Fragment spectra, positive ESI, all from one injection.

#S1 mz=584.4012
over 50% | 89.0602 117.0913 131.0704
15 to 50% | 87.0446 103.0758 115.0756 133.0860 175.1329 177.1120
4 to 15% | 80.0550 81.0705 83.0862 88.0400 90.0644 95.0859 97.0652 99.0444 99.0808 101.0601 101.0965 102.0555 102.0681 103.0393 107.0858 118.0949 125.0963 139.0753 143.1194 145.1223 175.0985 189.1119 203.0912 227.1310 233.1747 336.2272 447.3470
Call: Formula candidates: C28H58NO11+ 0.51. Assuming C28H58NO11+: peaks explained: 233.1747 C12H25O4+, 203.0912 C9H15O5+, 189.1119 C9H17O4+, 175.1329 C9H19O3+, 145.1223 C8H17O2+, 139.0753 C8H11O2+, 131.0704 C6H11O3+, 125.0963 C8H13O+, 117.0913 C6H13O2+, 115.0756 C6H11O2+, 107.0858 C8H11+, 103.0758 C5H11O2+, 103.0393 C4H7O3+, 101.0965 C6H13O+, 101.0601 C5H9O2+, 99.0808 C6H11O+, 99.0444 C5H7O2+, 97.0652 C6H9O+, 95.0859 C7H11+, 89.0602 C4H9O2+, 87.0446 C4H7O2+, 83.0862 C6H11+, 81.0705 C6H9+. Retention 259 s.

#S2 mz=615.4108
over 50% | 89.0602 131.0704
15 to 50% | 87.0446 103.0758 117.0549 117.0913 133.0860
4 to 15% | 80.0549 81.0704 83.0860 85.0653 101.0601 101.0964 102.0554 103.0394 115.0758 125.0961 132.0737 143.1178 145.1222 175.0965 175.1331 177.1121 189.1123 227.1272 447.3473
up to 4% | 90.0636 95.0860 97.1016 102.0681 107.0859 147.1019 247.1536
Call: Formula candidates: C33H59O10+ 0.76. Top candidate: [M+H]+ of C33H58O10. Assuming C33H59O10+: assigned ions: 447.3473 C28H47O4+, 189.1123 C9H17O4+, 175.1331 C9H19O3+, 175.0965 C8H15O4+, 145.1222 C8H17O2+, 131.0704 C6H11O3+, 125.0961 C8H13O+, 117.0913 C6H13O2+, 117.0549 C5H9O3+, 115.0758 C6H11O2+, 103.0758 C5H11O2+, 103.0394 C4H7O3+, 101.0964 C6H13O+, 101.0601 C5H9O2+, 89.0602 C4H9O2+, 87.0446 C4H7O2+, 85.0653 C5H9O+, 83.0860 C6H11+, 81.0704 C6H9+. Retention 260 s.

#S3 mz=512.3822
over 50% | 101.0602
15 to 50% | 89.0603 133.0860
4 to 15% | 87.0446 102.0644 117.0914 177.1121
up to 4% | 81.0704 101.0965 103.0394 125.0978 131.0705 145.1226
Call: Small ions: 117.0914 C6H13O2+, 101.0602 C5H9O2+, 89.0603 C4H9O2+, 87.0446 C4H7O2+. Retention 263 s.

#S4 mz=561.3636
over 50% | 561.3607 [C27H54NaO10+ precursor]
15 to 50% | 89.0602 [C4H9O2+]
4 to 15% | 133.0860 213.1116 227.1274 [C12H19O4+]
up to 4% | 80.0550 81.0704 [C6H9+] 83.0861 [C6H11+] 87.0446 [C4H7O2+] 97.0652 [C6H9O+] 97.1015 [C7H13+] 101.0601 [C5H9O2+] 101.0965 [C6H13O+] 102.0680 103.0394 [C4H7O3+] 107.0859 [C8H11+] 111.0443 [C6H7O2+] 111.0807 [C7H11O+] 117.0912 [C6H13O2+] 125.0962 [C8H13O+] 139.0753 [C8H11O2+] 143.0703 [C7H11O3+] 143.1181 145.1224 [C8H17O2+] 153.0908 [C9H13O2+] 157.0861 [C8H13O3+] 175.0967 [C8H15O4+] 177.1122 189.1117 [C9H17O4+] 199.0965 [C10H15O4+] 373.1858 [C16H30NaO8+] 387.1988 [C17H32NaO8+] 401.2168 [C18H34NaO8+] 447.3476 525.2711 543.2754
Call: Ion C27H54NaO10+, likely [M+Na]+ of C27H54O10; structure open. This ion alone may not settle the call. Retention 264 s.

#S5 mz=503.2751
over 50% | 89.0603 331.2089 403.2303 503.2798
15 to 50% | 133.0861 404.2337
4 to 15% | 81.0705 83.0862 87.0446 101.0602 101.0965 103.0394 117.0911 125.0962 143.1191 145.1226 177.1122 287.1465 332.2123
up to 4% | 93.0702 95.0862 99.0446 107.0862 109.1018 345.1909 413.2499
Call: Small ions: 145.1226 C8H17O2+, 125.0962 C8H13O+, 101.0965 C6H13O+, 101.0602 C5H9O2+, 89.0603 C4H9O2+, 87.0446 C4H7O2+, 83.0862 C6H11+, 81.0705 C6H9+. Formula candidates: C23H45NaO8P+ 0.45. Retention 264 s.

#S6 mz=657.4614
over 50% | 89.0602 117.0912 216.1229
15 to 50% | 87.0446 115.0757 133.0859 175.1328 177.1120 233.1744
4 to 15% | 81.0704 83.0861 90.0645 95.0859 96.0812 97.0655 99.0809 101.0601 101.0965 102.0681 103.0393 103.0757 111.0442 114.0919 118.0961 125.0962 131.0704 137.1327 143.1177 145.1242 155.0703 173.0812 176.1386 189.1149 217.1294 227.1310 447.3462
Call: Small ions: 155.0703 C8H11O3+, 137.1327 C10H17+, 131.0704 C6H11O3+, 125.0962 C8H13O+, 117.0912 C6H13O2+, 115.0757 C6H11O2+, 114.0919 C6H12NO+, 111.0442 C6H7O2+, 103.0757 C5H11O2+, 103.0393 C4H7O3+, 101.0965 C6H13O+, 101.0601 C5H9O2+, 99.0809 C6H11O+, 97.0655 C6H9O+, 96.0812 C6H10N+, 95.0859 C7H11+, 89.0602 C4H9O2+, 87.0446 C4H7O2+, 83.0861 C6H11+, 81.0704 C6H9+. Formula candidates: C35H66N2O7P+ 0.14. Retention 265 s.

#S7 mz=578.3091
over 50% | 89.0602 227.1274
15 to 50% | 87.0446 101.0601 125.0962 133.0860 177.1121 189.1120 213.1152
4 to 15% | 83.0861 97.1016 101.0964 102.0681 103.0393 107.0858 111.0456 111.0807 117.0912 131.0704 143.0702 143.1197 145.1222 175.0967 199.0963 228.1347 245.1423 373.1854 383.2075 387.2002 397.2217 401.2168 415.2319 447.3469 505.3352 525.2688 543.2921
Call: Formula candidates: C27H49NO10P+ 0.57. Top candidate: [M+H]+ of C27H48NO10P. Assuming C27H49NO10P+: fragments: 397.2217 C21H33O7+, 383.2075 C20H31O7+, 227.1274 C12H19O4+, 199.0963 C10H15O4+, 189.1120 C9H17O4+, 175.0967 C8H15O4+, 145.1222 C8H17O2+, 143.0702 C7H11O3+, 131.0704 C6H11O3+, 125.0962 C8H13O+, 117.0912 C6H13O2+, 111.0807 C7H11O+, 107.0858 C8H11+, 103.0393 C4H7O3+, 101.0964 C6H13O+, 101.0601 C5H9O2+, 97.1016 C7H13+, 89.0602 C4H9O2+, 87.0446 C4H7O2+, 83.0861 C6H11+. Retention 266 s.

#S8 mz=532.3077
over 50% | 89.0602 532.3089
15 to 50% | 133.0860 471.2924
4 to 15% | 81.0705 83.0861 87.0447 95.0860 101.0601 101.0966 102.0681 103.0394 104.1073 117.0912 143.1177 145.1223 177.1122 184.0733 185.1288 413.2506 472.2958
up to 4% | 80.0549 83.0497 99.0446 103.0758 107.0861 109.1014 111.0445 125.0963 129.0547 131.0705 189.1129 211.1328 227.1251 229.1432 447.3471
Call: Small ions: 131.0705 C6H11O3+, 129.0547 C6H9O3+, 125.0963 C8H13O+, 117.0912 C6H13O2+, 111.0445 C6H7O2+, 104.1073 C5H14NO+, 103.0394 C4H7O3+, 101.0966 C6H13O+, 101.0601 C5H9O2+, 95.0860 C7H11+, 89.0602 C4H9O2+, 87.0447 C4H7O2+, 83.0861 C6H11+, 81.0705 C6H9+. Retention 267 s.

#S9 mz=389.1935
over 50% | 149.0234 [C8H5O3+] 389.1930 [C20H30NaO6+ precursor]
4 to 15% | 81.0706 [C6H9+] 83.0862 [C6H11+] 89.0602 [C4H9O2+] 95.0860 [C7H11+] 101.0600 [C5H9O2+] 109.1014 [C8H13+] 111.0444 [C6H7O2+] 121.1015 [C9H13+] 125.0963 [C8H13O+] 155.0703 [C8H11O3+] 167.0339 [C8H7O4+] 214.1439
up to 4% | 93.0703 99.0444 107.0857 119.0860 196.1332
Call: Ion C20H30NaO6+, likely [M+Na]+ of C20H30O6; structure open. This ion alone may not settle the call. Retention 269 s.

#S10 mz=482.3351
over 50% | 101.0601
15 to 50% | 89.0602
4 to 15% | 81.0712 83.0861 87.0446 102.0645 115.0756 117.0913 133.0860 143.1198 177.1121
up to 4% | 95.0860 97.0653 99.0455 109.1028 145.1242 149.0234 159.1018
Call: Small ions: 117.0913 C6H13O2+, 115.0756 C6H11O2+, 101.0601 C5H9O2+, 89.0602 C4H9O2+, 87.0446 C4H7O2+, 83.0861 C6H11+. Retention 275 s.

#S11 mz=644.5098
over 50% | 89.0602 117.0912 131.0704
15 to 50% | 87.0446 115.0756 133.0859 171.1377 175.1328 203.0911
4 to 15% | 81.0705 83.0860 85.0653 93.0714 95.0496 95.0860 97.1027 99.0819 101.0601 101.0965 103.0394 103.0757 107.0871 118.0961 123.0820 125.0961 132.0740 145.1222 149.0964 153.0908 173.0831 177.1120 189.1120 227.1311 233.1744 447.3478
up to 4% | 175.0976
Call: Formula candidates: C36H70NO8+ 0.85. Assuming C36H70NO8+: fragments: 233.1744 C12H25O4+, 203.0911 C9H15O5+, 189.1120 C9H17O4+, 175.1328 C9H19O3+, 171.1377 C10H19O2+, 153.0908 C9H13O2+, 149.0964 C10H13O+, 145.1222 C8H17O2+, 131.0704 C6H11O3+, 125.0961 C8H13O+, 117.0912 C6H13O2+, 115.0756 C6H11O2+, 103.0757 C5H11O2+, 103.0394 C4H7O3+, 101.0965 C6H13O+, 101.0601 C5H9O2+, 95.0860 C7H11+, 95.0496 C6H7O+, 87.0446 C4H7O2+, 85.0653 C5H9O+, 83.0860 C6H11+, 81.0705 C6H9+. Retention 276 s.

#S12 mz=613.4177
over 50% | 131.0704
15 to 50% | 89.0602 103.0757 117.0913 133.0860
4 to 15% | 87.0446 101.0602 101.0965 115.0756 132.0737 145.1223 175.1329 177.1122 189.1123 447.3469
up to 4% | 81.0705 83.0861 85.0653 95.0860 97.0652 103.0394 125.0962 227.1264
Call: Small ions: 131.0704 C6H11O3+, 117.0913 C6H13O2+, 115.0756 C6H11O2+, 103.0757 C5H11O2+, 101.0965 C6H13O+, 101.0602 C5H9O2+, 89.0602 C4H9O2+, 87.0446 C4H7O2+. Formula candidates: C31H57N4O8+ 0.28. Retention 276 s.

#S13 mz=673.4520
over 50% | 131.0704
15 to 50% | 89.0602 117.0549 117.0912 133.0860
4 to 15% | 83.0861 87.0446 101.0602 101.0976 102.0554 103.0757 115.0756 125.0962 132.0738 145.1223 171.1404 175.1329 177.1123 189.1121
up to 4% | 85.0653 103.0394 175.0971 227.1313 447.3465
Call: Formula candidates: C36H65O11+ 0.73. Top candidate: [M+H]+ of C36H64O11. Assuming C36H65O11+: fragments: 189.1121 C9H17O4+, 175.1329 C9H19O3+, 145.1223 C8H17O2+, 131.0704 C6H11O3+, 125.0962 C8H13O+, 117.0912 C6H13O2+, 117.0549 C5H9O3+, 115.0756 C6H11O2+, 103.0757 C5H11O2+, 101.0602 C5H9O2+, 89.0602 C4H9O2+, 87.0446 C4H7O2+, 83.0861 C6H11+. Retention 277 s.

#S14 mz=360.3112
over 50% | 215.0549 324.2895 [C20H38NO2+]
15 to 50% | 81.0705 [C6H9+] 83.0861 [C6H11+] 93.0714 95.0860 [C7H11+] 97.1017 [C7H13+] 107.0859 [C8H11+] 109.1015 [C8H13+] 121.1030 125.0977 325.2973 342.3000 [C20H40NO3+]
4 to 15% | 83.0507 85.0661 89.0603 97.0664 99.0456 101.0611 105.0714 109.0664 111.0808 [C7H11O+] 119.0872 123.0819 123.1185 125.0613 133.1031 135.0821 135.1186 137.0979 147.1189 149.0981 169.0516 227.2037 233.0696 343.3091
Call: Best ion formula, uncertain: C20H42NO4+. Retention 278 s.

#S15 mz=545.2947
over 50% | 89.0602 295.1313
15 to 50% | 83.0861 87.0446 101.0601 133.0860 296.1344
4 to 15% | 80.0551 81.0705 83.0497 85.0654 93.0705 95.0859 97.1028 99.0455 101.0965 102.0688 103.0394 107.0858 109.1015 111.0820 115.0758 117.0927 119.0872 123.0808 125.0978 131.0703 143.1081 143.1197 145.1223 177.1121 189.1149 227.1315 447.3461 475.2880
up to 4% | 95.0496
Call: Small ions: 131.0703 C6H11O3+, 123.0808 C8H11O+, 109.1015 C8H13+, 107.0858 C8H11+, 103.0394 C4H7O3+, 101.0965 C6H13O+, 101.0601 C5H9O2+, 95.0859 C7H11+, 89.0602 C4H9O2+, 87.0446 C4H7O2+, 85.0654 C5H9O+, 83.0861 C6H11+, 83.0497 C5H7O+, 81.0705 C6H9+. Retention 278 s.

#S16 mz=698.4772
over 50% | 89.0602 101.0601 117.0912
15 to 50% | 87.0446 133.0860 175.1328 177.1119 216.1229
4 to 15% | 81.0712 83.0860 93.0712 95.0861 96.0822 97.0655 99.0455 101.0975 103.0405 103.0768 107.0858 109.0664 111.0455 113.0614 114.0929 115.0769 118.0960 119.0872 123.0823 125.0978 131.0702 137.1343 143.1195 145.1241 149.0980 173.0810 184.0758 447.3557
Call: Small ions: 117.0912 C6H13O2+, 107.0858 C8H11+, 101.0601 C5H9O2+, 97.0655 C6H9O+, 95.0861 C7H11+, 89.0602 C4H9O2+, 87.0446 C4H7O2+, 83.0860 C6H11+. Formula candidates: C38H69NO8P+ 0.37. Retention 279 s.

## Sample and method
Organism: Homo sapiens
Acquired on: Q Exactive
Preparation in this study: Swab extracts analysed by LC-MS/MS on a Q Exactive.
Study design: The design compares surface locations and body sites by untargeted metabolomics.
Sample: material: skin swab
Dataset: MS Human habitat Group 3
